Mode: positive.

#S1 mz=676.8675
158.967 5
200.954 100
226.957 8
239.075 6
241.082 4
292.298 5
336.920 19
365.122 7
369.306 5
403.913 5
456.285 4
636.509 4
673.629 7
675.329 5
Likely inorganic or metal-containing ion. This scan alone may not settle the call. Confidence 0.78. Eluted at 7.0 min.

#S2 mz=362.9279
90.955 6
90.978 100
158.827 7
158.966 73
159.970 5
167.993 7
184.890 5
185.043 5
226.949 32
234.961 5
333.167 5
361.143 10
Likely inorganic or metal-containing ion. Confidence 0.80. Eluted at 6.9 min.

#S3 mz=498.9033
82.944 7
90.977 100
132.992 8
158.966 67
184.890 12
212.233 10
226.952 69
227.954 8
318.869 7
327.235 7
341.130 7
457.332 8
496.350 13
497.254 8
Likely salt cluster ion: C7H3O10F6Na6+. Confidence 0.96. Eluted at 7.0 min.

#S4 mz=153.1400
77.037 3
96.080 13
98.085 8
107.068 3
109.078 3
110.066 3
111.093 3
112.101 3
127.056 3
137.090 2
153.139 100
Losses from the precursor: C3H6 to 111.093. The ion is C9H17N2+. This scan alone may not settle the call. Confidence 0.91. Eluted at 6.9 min.

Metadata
Instrument: maXis
Preparation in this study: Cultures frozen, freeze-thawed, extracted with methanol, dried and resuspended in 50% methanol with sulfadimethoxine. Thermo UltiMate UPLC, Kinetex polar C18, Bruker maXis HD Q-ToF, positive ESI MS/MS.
Time: 72 h anaerobic incubation
Strain: Clostridium orbiscindens CC43_001K
Medium: fecal culture medium with bile salts
Run type: medium control
Method: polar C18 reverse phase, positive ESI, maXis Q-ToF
Extract: methanol
Dataset: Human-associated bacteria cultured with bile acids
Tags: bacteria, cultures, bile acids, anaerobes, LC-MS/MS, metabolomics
